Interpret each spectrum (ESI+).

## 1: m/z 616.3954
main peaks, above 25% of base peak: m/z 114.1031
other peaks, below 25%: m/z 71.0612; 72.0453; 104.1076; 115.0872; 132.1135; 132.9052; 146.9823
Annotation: Small ions: 132.1135 C5H14N3O+, 115.0872 C5H11N2O+, 72.0453 C3H6NO+, 71.0612 C3H7N2+. Retention time: 3.8 min.

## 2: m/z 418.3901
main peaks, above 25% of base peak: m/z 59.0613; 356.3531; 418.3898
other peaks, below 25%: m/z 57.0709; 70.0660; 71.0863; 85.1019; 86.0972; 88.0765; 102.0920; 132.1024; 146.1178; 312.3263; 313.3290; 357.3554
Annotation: [M+H]+ of C24H51NO4; probably CCCCCCCCCCCCCCCCN(CCOCCO)CCOCCO or a near isomer. Likely class: Organonitrogen compounds. Confidence 0.75. Retention time: 3.7 min.
Candidates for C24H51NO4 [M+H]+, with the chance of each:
CCCCCCCCCCCCCCCCN(CCOCCO)CCOCCO: 0.75
not listed: 0.25
Annotated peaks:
418.3898 = C24H52NO4+ (precursor)
356.3531 = C22H46NO2+ (loss of C2H6O2)
312.3263 = C20H42NO+ (loss of C4H10O3)
146.1178 = C7H16NO2+
132.1024 = C6H14NO2+
102.0920 = C5H12NO+
88.0765 = C4H10NO+
86.0972 = C5H12N+
71.0863 = C5H11+
70.0660 = C4H8N+
57.0709 = C4H9+

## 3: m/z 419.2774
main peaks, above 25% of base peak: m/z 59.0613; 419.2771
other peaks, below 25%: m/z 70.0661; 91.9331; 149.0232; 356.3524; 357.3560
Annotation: Composition C23H40NaO5+; not identified further. This ion alone may not settle the call. Retention time: 3.7 min.

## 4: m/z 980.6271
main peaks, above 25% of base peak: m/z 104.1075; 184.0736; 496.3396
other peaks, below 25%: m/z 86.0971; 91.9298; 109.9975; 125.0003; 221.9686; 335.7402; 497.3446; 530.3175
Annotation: Small ions: 104.1075 C5H14NO+, 86.0971 C5H12N+. Retention time: 3.9 min.

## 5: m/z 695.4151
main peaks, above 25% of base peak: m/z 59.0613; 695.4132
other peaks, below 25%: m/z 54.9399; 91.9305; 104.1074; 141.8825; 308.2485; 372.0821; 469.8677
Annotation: Small ions: 104.1074 C5H14NO+, 59.0613 C2H7N2+. Retention time: 3.7 min.

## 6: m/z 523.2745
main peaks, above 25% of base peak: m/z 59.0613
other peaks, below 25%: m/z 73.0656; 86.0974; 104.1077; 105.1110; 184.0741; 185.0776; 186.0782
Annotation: Small ions: 104.1077 C5H14NO+, 86.0974 C5H12N+, 59.0613 C2H7N2+. Retention time: 3.7 min.

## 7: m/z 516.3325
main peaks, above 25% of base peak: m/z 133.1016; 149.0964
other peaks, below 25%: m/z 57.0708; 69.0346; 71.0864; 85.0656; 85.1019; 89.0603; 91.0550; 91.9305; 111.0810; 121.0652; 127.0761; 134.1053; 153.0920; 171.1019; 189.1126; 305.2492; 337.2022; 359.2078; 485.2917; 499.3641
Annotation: Tentative composition C30H46NO6+. Confidence 0.52. Retention time: 3.8 min.
Candidates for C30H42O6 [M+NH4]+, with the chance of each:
CCCCc1ccc(C2OC(CCC)C3OC(c4ccc(CCC)cc4)OC(C(O)CO)C3O2)cc1 (in silico): 0.07
CCCCc1ccc(C2OC(C(O)CO)C3OC(c4ccc(CCC)cc4)OC(CCC)C3O2)cc1 (in silico): 0.04
not listed: 0.89
Annotated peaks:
485.2917 = C29H41O6+ (loss of CH5N)
337.2022 = C19H29O5+ (loss of C11H17NO)
305.2492 = C20H33O2+
189.1126 = C9H17O4+
171.1019 = C9H15O3+
153.0920 = C9H13O2+
149.0964 = C10H13O+
133.1016 = C10H13+
127.0761 = C7H11O2+
121.0652 = C8H9O+
111.0810 = C7H11O+
91.0550 = C7H7+
85.1019 = C6H13+
85.0656 = C5H9O+
71.0864 = C5H11+
69.0346 = C4H5O+
57.0708 = C4H9+

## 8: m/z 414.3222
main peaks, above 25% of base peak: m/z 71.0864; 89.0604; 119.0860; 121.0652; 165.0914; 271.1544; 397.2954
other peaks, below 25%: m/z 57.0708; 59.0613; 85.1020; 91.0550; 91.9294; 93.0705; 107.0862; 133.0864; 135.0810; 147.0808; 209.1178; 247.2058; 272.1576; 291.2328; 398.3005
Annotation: Tentatively nonoxynol 4, CCCCCCCCCc1ccc(OCCOCCOCCOCCO)cc1 or a related isomer (C23H40O5, [M+NH4]+). Confidence 0.51. Retention time: 3.7 min.
Candidates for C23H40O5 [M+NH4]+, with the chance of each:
CCCCCCC(C)(C)c1ccc(OCCOCCOCCOCCO)cc1: 0.30
nonoxynol 4, CCCCCCCCCc1ccc(OCCOCCOCCOCCO)cc1: 0.19
not listed: 0.51
Annotated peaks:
397.2954 = C23H41O5+ (loss of NH3)
271.1544 = C14H23O5+ (loss of C9H21N)
209.1178 = C12H17O3+
165.0914 = C10H13O2+
147.0808 = C10H11O+
135.0810 = C9H11O+
121.0652 = C8H9O+
119.0860 = C9H11+
93.0705 = C7H9+
91.0550 = C7H7+
85.1020 = C6H13+
71.0864 = C5H11+
57.0708 = C4H9+

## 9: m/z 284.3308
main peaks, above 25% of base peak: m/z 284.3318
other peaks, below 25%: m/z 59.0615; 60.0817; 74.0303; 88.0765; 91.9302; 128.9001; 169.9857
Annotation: Composition C19H42N+; not identified further. This scan alone may not settle the call. Retention time: 3.9 min.

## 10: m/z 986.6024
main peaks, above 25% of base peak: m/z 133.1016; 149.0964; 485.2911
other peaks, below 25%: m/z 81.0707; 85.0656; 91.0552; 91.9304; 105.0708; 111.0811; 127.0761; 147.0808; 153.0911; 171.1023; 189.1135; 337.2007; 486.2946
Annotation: Likely CCCc1ccc(C2OC(C(O)CO)C3OC(c4ccc(CCC)cc4)OC(CCC)C3O2)cc1 (C29H40O6, [2M+NH4]+). Likely class: Benzene and substituted derivatives. This ion alone may not settle the call. Confidence 0.75. Retention time: 3.8 min.
Annotated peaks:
485.2911 = C29H41O6+
337.2007 = C19H29O5+
189.1135 = C9H17O4+
171.1023 = C9H15O3+
153.0911 = C9H13O2+
149.0964 = C10H13O+
147.0808 = C10H11O+
133.1016 = C10H13+
127.0761 = C7H11O2+
111.0811 = C7H11O+
91.0552 = C7H7+ benzyl/tropylium
85.0656 = C5H9O+

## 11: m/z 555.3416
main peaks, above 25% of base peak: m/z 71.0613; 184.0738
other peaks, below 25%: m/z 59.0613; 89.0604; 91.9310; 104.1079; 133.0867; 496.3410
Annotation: Tentative composition C30H52O7P+. This ion alone may not settle the call. Some main peaks are unassigned, so the spectrum may be mixed. Retention time: 3.8 min.

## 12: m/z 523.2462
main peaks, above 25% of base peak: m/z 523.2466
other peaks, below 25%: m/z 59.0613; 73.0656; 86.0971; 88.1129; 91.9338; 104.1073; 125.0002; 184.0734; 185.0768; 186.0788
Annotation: Small ions: 104.1073 C5H14NO+, 88.1129 C5H14N+, 86.0971 C5H12N+, 59.0613 C2H7N2+. Retention time: 3.8 min.

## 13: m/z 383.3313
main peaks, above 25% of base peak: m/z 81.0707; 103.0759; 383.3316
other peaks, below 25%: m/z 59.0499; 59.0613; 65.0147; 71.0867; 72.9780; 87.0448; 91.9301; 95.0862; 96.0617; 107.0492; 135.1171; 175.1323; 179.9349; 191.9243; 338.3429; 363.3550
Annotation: Small ions: 95.0862 C7H11+, 87.0448 C4H7O2+, 81.0707 C6H9+, 71.0867 C5H11+, 59.0613 C2H7N2+, 59.0499 C3H7O+. Retention time: 3.8 min.

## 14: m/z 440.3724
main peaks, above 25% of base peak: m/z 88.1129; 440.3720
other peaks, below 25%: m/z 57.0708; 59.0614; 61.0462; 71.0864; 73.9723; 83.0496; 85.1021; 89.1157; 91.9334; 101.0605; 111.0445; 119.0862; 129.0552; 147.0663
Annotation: Tentatively CCCCCCCCCCCCCCCCN(CCOCCO)CCOCCO or a related isomer (C24H51NO4, [M+Na]+). Likely class: Organonitrogen compounds. This ion alone may not settle the call. Confidence 0.70. Retention time: 3.7 min.
Annotated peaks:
440.3720 = C24H51NNaO4+ (precursor)
147.0663 = C6H11O4+
129.0552 = C6H9O3+
119.0862 = C9H11+
111.0445 = C6H7O2+
101.0605 = C5H9O2+
88.1129 = C5H14N+
85.1021 = C6H13+
83.0496 = C5H7O+
71.0864 = C5H11+
57.0708 = C4H9+

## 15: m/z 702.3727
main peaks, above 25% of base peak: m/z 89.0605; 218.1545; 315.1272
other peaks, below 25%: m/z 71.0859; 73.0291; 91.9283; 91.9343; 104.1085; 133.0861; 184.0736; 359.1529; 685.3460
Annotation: Losses from the precursor: NH3 to 685.3460. Small ions: 104.1085 C5H14NO+, 89.0605 C4H9O2+, 73.0291 C3H5O2+, 71.0859 C5H11+. Candidate ion formulas, none certain: C34H56NO14+ (84% of fragment height). Retention time: 3.8 min.

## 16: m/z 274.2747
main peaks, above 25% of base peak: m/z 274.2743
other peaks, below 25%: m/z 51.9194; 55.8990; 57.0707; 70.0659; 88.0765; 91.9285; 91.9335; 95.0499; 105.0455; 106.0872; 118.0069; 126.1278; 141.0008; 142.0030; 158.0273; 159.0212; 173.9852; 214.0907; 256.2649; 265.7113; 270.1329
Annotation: Composition C16H36NO2+; not identified further. Retention time: 3.7 min.

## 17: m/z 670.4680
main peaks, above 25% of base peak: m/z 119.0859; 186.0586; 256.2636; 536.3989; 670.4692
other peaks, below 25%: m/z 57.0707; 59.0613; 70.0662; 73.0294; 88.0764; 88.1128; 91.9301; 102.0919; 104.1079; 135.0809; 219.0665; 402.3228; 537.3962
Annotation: Small ions: 119.0859 C9H11+, 88.0764 C4H10NO+, 73.0294 C3H5O2+. Retention time: 3.8 min.

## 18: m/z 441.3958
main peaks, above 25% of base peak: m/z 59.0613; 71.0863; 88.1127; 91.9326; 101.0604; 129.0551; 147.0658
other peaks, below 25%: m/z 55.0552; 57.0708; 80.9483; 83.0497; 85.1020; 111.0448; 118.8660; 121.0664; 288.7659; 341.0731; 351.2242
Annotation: C27H53O4+; most likely C27H52O4 as [M+H]+. No structure assigned. Retention time: 3.7 min.

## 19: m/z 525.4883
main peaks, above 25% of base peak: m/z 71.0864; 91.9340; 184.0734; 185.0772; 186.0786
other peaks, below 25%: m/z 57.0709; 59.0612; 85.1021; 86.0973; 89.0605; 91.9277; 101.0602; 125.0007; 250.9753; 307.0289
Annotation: Small ions: 89.0605 C4H9O2+, 86.0973 C5H12N+, 85.1021 C6H13+, 71.0864 C5H11+, 59.0612 C2H7N2+, 57.0709 C4H9+. Retention time: 3.9 min.

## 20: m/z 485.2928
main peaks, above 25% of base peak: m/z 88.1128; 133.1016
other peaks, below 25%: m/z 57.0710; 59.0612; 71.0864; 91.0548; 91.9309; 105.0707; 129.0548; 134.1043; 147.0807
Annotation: Tentative composition C29H41O6+. This ion alone may not settle the call. Confidence 0.74. Retention time: 3.7 min.
Annotated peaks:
147.0807 = C10H11O+
133.1016 = C10H13+
105.0707 = C8H9+
91.0548 = C7H7+
71.0864 = C5H11+
57.0710 = C4H9+

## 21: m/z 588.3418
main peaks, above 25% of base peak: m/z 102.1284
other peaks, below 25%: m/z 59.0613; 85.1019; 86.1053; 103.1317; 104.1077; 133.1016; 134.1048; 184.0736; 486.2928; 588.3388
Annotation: Small ions: 104.1077 C5H14NO+, 102.1284 C6H16N+, 85.1019 C6H13+, 59.0613 C2H7N2+. Retention time: 3.8 min.

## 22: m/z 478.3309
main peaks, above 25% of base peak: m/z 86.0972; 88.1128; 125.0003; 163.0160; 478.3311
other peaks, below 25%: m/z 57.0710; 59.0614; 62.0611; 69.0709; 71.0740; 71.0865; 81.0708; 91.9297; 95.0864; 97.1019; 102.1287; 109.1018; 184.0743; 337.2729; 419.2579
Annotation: Likely the lipid LPC 16:0 (C24H50NO7P, [M+H-H2O]+). Confidence 0.75. Retention time: 3.7 min.
Annotated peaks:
478.3311 = C24H49NO6P+ (precursor)
419.2579 = C21H40O6P+ (loss of C3H9N)
337.2729 = C21H37O3+ (loss of C3H12NO3P)
184.0743 = C5H15NO4P+
163.0160 = C5H8O4P+
125.0003 = C2H6O4P+
95.0864 = C7H11+
88.1128 = C5H14N+
86.0972 = C5H12N+
81.0708 = C6H9+
71.0865 = C5H11+
69.0709 = C5H9+

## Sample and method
Organism: Homo sapiens
Instrument: Q-Exactive
Preparation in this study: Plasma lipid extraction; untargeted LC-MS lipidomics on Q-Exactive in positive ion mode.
Material: plasma
Method: positive mode LC-MS, Q-Exactive
Clinical group: early-stage lung cancer
Study: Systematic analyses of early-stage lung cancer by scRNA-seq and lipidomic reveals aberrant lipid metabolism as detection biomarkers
